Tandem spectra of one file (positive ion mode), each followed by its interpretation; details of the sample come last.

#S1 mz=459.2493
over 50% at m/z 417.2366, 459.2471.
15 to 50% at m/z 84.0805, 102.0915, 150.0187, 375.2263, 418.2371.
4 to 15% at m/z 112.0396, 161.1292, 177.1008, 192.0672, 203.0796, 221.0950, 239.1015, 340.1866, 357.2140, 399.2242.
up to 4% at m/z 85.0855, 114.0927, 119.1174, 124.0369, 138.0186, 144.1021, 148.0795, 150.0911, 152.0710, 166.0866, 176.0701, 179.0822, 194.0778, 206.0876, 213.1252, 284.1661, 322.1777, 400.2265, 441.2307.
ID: Losses from the precursor: C2H2O to 417.2366, C2H4O2 to 399.2242. Ion C20H35N4O8+, likely [M+H]+ of C20H34N4O8; structure open. Class: Fatty Acyls. RT 2.0 min.
Ranked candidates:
arthrobactin, CC(=O)N(O)CCCCCNC(=O)CC(O)(CC(=O)NCCCCCN(O)C(C)=O)C(=O)O as [M+H-H2O]+, p=0.18
CC(=O)N(O)CCCCCNC(=O)CC1(O)CC(=O)N(CCCCCN(O)C(C)=O)C1=O as [M+H]+, p=0.15
CC(=O)N(O)CCCCCNC(=O)C=C(CC(=O)NCCCCCN(O)C(C)=O)C(=O)O as [M+H]+ (in silico), p=0.08
not listed, p=0.59

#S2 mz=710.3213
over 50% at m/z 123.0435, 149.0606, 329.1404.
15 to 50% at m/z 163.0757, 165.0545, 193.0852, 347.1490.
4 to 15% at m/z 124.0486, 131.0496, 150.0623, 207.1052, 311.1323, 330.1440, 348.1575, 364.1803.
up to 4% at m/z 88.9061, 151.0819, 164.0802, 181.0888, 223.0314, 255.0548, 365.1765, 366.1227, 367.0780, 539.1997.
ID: Ion C38H48NO12+, likely [M+NH4]+ of C38H44O12; structure open. RT 2.3 min.

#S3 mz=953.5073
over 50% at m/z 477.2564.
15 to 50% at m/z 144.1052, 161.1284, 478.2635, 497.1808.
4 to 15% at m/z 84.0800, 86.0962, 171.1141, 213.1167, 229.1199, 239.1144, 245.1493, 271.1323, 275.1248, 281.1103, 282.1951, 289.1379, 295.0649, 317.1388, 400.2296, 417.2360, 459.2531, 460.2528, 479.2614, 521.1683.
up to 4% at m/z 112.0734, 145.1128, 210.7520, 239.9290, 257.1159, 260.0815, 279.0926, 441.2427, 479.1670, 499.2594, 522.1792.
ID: Tentative composition C40H73N8O18+. RT 2.0 min.

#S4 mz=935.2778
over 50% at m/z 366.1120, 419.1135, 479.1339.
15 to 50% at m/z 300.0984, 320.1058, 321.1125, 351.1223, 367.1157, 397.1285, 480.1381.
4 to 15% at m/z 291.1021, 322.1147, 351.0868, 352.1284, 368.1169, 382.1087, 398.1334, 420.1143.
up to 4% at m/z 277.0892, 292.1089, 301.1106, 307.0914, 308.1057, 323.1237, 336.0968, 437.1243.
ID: [2M+Na]+ of C24H24O9; best candidate, uncertain: steganacin, COc1cc2c(c(OC)c1OC)-c1cc3c(cc1C(OC(C)=O)C1COC(=O)C1C2)OCO3. Class: Lignan lactones. Another ion of the same compound would help confirm this. RT 3.4 min.

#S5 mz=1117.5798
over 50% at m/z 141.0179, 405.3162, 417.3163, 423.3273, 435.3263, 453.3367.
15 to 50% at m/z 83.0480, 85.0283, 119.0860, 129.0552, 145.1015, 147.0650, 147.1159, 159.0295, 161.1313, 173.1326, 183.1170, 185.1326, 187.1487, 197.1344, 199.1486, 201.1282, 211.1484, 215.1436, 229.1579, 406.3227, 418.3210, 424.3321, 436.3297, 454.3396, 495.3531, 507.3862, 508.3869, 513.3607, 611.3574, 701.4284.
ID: Ion C55H89O23+, likely [M+H]+ of C55H88O23; structure open. RT 3.1 min.
Ranked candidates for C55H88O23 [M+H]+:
CC=C(C)C(=O)OC1C(OC(C)=O)C2(CO)C(O)CC3(C)C(=CCC4C5(C)CCC(OC6OC(CO)C(OC7OC(CO)C(O)C(O)C7O)C(O)C6OC6OC(CO)C(O)C(O)C6O)C(C)(CO)C5CCC43C)C2CC1(C)C, p=0.48
CC(C)C(=O)OC1C(OC(=O)C(C)C)C2(CO)C(CC1(C)C)C1=CCC3C4(C)CCC(OC5OC(C(=O)O)C(O)C(OC6OC(CO)C(O)C6O)C5OC5OC(CO)C(O)C(O)C5O)C(C)(C)C4CCC3(C)C1(C)C(O)C2O, p=0.04
CC=C(C)C(=O)OC1C(O)C2(COC(C)=O)C(O)CC3(C)C(=CCC4C5(C)CCC(OC6OC(CO)C(OC7OC(CO)C(O)C(O)C7O)C(O)C6OC6OC(CO)C(O)C(O)C6O)C(C)(CO)C5CCC43C)C2CC1(C)C (in silico), p=0.03
not listed, p=0.45

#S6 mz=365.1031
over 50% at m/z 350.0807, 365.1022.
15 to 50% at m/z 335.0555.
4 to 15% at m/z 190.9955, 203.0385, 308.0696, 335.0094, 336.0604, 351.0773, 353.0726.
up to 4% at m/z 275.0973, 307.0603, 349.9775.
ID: Ion C19H18NaO6+, likely [M+Na]+ of C19H18O6; structure open. RT 3.2 min.

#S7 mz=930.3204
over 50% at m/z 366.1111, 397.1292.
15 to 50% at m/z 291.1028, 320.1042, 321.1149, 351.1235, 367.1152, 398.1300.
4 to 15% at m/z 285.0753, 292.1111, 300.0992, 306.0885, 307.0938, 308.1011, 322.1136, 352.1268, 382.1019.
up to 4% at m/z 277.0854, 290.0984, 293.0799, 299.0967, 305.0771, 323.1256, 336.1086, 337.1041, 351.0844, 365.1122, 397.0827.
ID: [2M+NH4]+ of C24H24O9; best candidate, uncertain: steganacin, COc1cc2c(c(OC)c1OC)-c1cc3c(cc1C(OC(C)=O)C1COC(=O)C1C2)OCO3. Class: Lignan lactones. Another ion of the same compound would help confirm this. RT 3.4 min.

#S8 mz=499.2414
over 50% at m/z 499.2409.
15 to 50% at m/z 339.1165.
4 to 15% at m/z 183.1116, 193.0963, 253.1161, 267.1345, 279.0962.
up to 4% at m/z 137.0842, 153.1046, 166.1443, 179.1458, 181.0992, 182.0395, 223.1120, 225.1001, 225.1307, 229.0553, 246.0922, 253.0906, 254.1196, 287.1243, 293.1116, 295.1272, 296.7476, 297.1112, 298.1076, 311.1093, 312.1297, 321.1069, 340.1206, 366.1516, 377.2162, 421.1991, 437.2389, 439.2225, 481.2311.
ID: Losses from the precursor: C2H4O2 to 439.2225. [M+Na]+ of C20H36N4O9; best candidate, uncertain: arthrobactin, CC(=O)N(O)CCCCCNC(=O)CC(O)(CC(=O)NCCCCCN(O)C(C)=O)C(=O)O. Class: Fatty Acyls. RT 1.9 min.
Ranked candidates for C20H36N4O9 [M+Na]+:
arthrobactin, CC(=O)N(O)CCCCCNC(=O)CC(O)(CC(=O)NCCCCCN(O)C(C)=O)C(=O)O, p=0.65
CC(=O)C(O)NCCCCNC(=O)CC(O)(CC(=O)NCCCCNC(O)C(C)=O)C(=O)O, p=0.04
not listed, p=0.31

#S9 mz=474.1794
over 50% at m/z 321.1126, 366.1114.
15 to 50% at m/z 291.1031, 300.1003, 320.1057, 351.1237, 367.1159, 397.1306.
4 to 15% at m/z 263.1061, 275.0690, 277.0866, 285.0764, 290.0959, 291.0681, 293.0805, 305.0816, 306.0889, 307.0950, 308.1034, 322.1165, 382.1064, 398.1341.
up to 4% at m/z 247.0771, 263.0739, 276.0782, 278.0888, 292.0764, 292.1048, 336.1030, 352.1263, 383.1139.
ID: [M+NH4]+ of C24H24O9; best candidate, uncertain: steganacin, COc1cc2c(c(OC)c1OC)-c1cc3c(cc1C(OC(C)=O)C1COC(=O)C1C2)OCO3. Class: Lignan lactones. RT 3.3 min.
Ranked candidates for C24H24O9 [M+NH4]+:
steganacin, COc1cc2c(c(OC)c1OC)-c1cc3c(cc1C(OC(C)=O)C1COC(=O)C1C2)OCO3, p=0.67
not listed, p=0.33

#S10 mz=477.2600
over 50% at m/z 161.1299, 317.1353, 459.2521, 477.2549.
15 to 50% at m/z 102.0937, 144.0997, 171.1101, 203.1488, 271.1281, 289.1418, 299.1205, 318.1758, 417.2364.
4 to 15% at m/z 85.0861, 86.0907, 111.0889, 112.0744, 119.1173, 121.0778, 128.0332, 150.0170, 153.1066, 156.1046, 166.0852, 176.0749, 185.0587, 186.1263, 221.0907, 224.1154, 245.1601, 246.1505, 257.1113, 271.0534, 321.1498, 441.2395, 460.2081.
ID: Losses from the precursor: H2O to 459.2521, C2H4O2 to 417.2364. [M+H]+ of C20H36N4O9, probably arthrobactin, CC(=O)N(O)CCCCCNC(=O)CC(O)(CC(=O)NCCCCCN(O)C(C)=O)C(=O)O. RT 2.1 min.
Ranked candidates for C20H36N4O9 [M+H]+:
arthrobactin, CC(=O)N(O)CCCCCNC(=O)CC(O)(CC(=O)NCCCCCN(O)C(C)=O)C(=O)O, p=0.81
not listed, p=0.19

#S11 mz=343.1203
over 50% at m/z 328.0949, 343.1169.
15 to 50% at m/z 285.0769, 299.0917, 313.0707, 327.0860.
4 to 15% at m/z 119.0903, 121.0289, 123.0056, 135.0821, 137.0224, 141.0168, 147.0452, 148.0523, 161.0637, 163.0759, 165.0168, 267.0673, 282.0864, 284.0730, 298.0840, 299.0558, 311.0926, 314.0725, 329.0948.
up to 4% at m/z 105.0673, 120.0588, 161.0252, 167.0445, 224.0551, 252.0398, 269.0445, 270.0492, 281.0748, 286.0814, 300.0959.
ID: Losses from the precursor: CH4O to 311.0926. [M+H]+ of C19H18O6; best candidate, uncertain: zapotin, COc1cccc(OC)c1-c1cc(=O)c2c(OC)c(OC)ccc2o1. Class: Flavonoids. RT 3.5 min.
Ranked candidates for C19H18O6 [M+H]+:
zapotin, COc1cccc(OC)c1-c1cc(=O)c2c(OC)c(OC)ccc2o1, p=0.64
2-(2,6-dimethoxyphenyl)-7,8-dimethoxy-4H-chromen-4-one, COc1cccc(OC)c1-c1cc(=O)c2ccc(OC)c(OC)c2o1, p=0.04
2-(2,3-dimethoxyphenyl)-7,8-dimethoxychromen-4-one, COc1cccc(-c2cc(=O)c3ccc(OC)c(OC)c3o2)c1OC, p=0.03
not listed, p=0.29

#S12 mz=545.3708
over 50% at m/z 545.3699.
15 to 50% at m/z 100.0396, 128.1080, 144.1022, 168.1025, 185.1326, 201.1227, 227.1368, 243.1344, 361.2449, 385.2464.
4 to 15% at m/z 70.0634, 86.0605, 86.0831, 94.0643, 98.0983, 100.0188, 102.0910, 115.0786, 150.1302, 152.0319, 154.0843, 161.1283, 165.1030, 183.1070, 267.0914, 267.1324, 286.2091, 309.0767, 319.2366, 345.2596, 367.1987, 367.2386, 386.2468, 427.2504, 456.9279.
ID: Tentative composition C25H49N6O7+. RT 1.8 min.
Ranked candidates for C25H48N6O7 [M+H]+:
CC(=O)N(O)CCCCCNC(=O)CCC(=O)N(O)CCCCCNC(=O)CCC(=O)NCCCCCN, p=0.40
CC(=O)N(O)CCCCCNC(=O)CCC(=O)NCCCCCNC(=O)CCC(=O)N(O)CCCCCN, p=0.04
not listed, p=0.56

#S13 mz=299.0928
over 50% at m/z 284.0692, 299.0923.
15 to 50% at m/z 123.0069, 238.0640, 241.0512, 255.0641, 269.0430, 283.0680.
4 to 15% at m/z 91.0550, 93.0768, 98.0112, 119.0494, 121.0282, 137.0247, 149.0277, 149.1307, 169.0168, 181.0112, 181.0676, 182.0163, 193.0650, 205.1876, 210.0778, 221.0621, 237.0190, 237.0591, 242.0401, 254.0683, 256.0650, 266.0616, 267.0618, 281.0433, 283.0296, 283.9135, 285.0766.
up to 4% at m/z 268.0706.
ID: Tentative composition C17H15O5+. RT 2.9 min.

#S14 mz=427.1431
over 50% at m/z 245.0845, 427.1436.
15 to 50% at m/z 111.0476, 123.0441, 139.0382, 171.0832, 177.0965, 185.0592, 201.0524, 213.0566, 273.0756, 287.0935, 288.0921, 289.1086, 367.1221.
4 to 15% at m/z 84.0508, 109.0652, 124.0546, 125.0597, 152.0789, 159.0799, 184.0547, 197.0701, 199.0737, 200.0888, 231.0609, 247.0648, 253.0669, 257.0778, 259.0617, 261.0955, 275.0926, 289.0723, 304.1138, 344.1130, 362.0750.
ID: Losses from the precursor: C2H4O2 to 367.1221. Tentative composition C23H23O8+. This scan alone may not settle the call. RT 2.8 min.

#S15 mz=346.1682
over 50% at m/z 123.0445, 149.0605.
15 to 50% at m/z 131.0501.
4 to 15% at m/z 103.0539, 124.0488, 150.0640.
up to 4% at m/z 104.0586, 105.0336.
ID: Tentative composition C19H24NO5+. RT 2.6 min.

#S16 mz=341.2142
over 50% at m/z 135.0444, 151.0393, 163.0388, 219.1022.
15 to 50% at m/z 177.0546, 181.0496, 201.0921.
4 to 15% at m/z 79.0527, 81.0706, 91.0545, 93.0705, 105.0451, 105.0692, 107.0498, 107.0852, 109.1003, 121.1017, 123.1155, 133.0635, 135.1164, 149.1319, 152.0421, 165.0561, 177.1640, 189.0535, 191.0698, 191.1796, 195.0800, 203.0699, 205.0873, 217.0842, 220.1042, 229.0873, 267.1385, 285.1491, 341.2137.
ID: Losses from the precursor: C4H8 to 285.1491. Tentative composition C22H29O3+. RT 3.5 min.

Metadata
Instrument: Maxis II HD Bruker q-TOF
Preparation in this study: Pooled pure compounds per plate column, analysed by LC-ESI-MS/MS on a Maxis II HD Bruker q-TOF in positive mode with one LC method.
Sample: material: 3-(2-hydroxy-4-methoxy-6-methylphenoxy)-5-methylbenzene-1,2-diol; run type: standard
Title: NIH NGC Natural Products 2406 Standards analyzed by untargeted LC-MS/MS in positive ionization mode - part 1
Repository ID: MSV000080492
